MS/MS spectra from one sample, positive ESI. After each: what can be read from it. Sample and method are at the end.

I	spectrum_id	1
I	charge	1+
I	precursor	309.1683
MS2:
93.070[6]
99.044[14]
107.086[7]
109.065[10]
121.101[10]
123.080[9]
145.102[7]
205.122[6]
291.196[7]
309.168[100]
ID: Fragments with one fitting formula: 123.080 C8H11O+, 121.101 C9H13+, 109.065 C7H9O+, 107.086 C8H11+, 99.044 C5H7O2+, 93.070 C7H9+. Eluted at 3.3 min.

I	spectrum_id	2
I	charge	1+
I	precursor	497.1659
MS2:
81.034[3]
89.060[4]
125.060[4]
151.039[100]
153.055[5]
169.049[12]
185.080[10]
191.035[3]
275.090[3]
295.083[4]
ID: Tentatively COc1cc(C(=O)OCC2OC(Oc3cc(OC)c(OC)c(OC)c3)C(O)C(O)C2O)ccc1O or a related isomer (C23H28O12, [M+H]+). Eluted at 3.2 min.
Chance of each structure for C23H28O12 [M+H]+: COc1cc(C(=O)OCC2OC(Oc3cc(OC)c(OC)c(OC)c3)C(O)C(O)C2O)ccc1O (52%); other (48%)
Fragment ions: 185.080: C9H13O4+; 169.049: C8H9O4+; 153.055: C8H9O3+; 151.039: C8H7O3+; 125.060: C7H9O2+

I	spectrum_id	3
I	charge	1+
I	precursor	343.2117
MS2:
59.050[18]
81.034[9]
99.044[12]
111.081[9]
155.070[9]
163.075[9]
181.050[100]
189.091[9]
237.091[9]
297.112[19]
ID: Best ion formula, uncertain: C18H31O6+. Eluted at 3.2 min.
Fragment ions: 181.050: C9H9O4+; 163.075: C10H11O2+; 155.070: C8H11O3+; 111.081: C7H11O+; 99.044: C5H7O2+; 81.034: C5H5O+; 59.050: C3H7O+

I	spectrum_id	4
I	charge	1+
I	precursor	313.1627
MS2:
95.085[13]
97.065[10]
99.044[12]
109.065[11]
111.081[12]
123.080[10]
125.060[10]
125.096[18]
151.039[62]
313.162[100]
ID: Best ion formula, uncertain: C14H26NaO6+. The call may need more than this one scan. Eluted at 3.3 min.
Fragment ions: 313.162: C14H26NaO6+ precursor; 151.039: C8H7O3+; 125.096: C8H13O+; 125.060: C7H9O2+; 123.080: C8H11O+; 111.081: C7H11O+; 109.065: C7H9O+; 99.044: C5H7O2+; 97.065: C6H9O+; 95.085: C7H11+

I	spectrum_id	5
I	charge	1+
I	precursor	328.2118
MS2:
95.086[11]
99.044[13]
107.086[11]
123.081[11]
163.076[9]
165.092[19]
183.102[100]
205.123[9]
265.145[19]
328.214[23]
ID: Best ion formula, uncertain: C17H30NO5+. Eluted at 3.2 min.
Fragment ions: 328.214: C17H30NO5+ precursor; 183.102: C10H15O3+; 165.092: C10H13O2+; 163.076: C10H11O2+; 123.081: C8H11O+; 107.086: C8H11+; 99.044: C5H7O2+; 95.086: C7H11+

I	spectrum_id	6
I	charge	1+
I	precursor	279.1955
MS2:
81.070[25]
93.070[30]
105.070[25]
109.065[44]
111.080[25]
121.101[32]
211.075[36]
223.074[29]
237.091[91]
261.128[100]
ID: Ion formula C17H27O3+; adduct and structure open. Eluted at 3.1 min.
Fragment ions: 121.101: C9H13+; 111.080: C7H11O+; 109.065: C7H9O+; 105.070: C8H9+; 93.070: C7H9+; 81.070: C6H9+

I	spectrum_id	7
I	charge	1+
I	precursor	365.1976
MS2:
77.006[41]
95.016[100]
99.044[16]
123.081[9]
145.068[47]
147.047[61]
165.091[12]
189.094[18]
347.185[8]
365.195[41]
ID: Fragments with one fitting formula: 165.091 C10H13O2+, 99.044 C5H7O2+. Eluted at 3.3 min.

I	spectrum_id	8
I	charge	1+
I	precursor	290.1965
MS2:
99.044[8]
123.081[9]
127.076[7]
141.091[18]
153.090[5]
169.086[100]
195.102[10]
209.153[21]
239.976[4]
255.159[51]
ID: Likely formula C14H24O5 ([M+NH4]+, ion C14H28NO5+). Much of the strong signal is not assigned to this ion. Eluted at 3.2 min.

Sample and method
Sample origin: Homo sapiens
Instrument: Q Exactive
Study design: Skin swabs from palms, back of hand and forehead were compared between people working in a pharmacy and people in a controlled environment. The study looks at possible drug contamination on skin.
This injection: material: skin swab
Data set: Pharm vs Control Skin study
